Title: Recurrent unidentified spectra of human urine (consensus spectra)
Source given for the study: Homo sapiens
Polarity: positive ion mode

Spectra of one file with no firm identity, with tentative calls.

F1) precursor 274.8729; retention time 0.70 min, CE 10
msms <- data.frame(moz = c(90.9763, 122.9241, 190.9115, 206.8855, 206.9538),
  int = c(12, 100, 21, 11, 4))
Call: Reads as inorganic or metal-containing ion. Estimated probability 0.80.

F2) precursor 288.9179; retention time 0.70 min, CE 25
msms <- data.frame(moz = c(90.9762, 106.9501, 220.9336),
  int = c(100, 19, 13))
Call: Reads as inorganic or metal-containing ion. Estimated probability 0.80.

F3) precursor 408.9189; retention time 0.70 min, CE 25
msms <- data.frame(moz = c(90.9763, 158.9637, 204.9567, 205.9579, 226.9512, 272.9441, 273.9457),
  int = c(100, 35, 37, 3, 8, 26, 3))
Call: Reads as inorganic or metal-containing ion. Estimated probability 0.80.

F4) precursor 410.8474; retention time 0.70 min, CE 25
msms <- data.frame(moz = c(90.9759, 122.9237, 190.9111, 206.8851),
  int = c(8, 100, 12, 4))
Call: Reads as inorganic or metal-containing ion. Estimated probability 0.80.

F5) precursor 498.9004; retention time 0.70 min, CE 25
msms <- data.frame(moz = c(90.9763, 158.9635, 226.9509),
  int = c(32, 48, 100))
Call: Reads as salt cluster ion (C7H3O10F6Na6+). Estimated probability 0.96.

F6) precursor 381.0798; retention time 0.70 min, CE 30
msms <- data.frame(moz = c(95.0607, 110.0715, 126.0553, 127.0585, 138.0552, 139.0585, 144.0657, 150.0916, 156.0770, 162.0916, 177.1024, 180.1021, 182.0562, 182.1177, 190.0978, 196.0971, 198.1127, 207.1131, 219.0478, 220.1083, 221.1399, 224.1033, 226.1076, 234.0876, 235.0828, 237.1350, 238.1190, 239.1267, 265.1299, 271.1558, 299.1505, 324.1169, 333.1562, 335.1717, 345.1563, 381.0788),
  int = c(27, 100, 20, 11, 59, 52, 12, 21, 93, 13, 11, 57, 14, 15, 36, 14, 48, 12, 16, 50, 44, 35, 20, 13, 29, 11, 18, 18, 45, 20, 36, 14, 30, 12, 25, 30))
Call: Small ions: 156.0770 C6H10N3O2+, 150.0916 C9H12NO+, 138.0552 C7H8NO2+, 110.0715 C5H8N3+, 95.0607 C5H7N2+. Possible markers: 110.0715 (histidine immonium).

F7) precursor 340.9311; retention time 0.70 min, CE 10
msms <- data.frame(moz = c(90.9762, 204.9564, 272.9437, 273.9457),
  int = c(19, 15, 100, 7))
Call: Reads as inorganic or metal-containing ion. Estimated probability 0.80.

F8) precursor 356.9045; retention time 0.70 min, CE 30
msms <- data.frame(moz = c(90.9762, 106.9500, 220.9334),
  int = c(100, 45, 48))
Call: Reads as inorganic or metal-containing ion. Estimated probability 0.80.

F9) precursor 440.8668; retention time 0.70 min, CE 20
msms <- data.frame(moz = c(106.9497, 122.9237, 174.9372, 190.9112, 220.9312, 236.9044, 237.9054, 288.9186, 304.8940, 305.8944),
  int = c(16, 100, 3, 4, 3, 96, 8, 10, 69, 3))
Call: Reads as inorganic or metal-containing ion. Estimated probability 0.80.

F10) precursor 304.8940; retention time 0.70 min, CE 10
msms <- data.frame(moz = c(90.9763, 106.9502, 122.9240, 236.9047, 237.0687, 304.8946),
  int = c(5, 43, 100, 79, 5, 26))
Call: Reads as inorganic or metal-containing ion. Estimated probability 0.80.

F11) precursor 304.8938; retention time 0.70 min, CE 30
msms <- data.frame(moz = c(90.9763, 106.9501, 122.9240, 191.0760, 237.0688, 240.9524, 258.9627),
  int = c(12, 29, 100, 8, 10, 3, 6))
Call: Reads as inorganic or metal-containing ion. Estimated probability 0.80.

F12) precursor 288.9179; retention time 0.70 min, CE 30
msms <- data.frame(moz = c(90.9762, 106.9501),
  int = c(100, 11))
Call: Reads as inorganic or metal-containing ion. Estimated probability 0.80.

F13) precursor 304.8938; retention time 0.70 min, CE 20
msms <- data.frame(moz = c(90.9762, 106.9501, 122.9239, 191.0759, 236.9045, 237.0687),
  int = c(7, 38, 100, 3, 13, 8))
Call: Reads as inorganic or metal-containing ion. Estimated probability 0.80.

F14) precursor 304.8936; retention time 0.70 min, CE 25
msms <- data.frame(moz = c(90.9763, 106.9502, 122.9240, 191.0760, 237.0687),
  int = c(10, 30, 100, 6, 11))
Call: Reads as inorganic or metal-containing ion. Estimated probability 0.80.

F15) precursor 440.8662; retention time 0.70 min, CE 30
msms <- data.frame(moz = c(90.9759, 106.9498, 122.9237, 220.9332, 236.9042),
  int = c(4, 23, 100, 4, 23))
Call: Reads as inorganic or metal-containing ion. Estimated probability 0.80.

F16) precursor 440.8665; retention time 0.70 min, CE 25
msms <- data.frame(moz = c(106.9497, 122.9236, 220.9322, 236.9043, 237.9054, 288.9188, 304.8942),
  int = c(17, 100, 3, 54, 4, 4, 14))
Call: Reads as inorganic or metal-containing ion. Estimated probability 0.80.
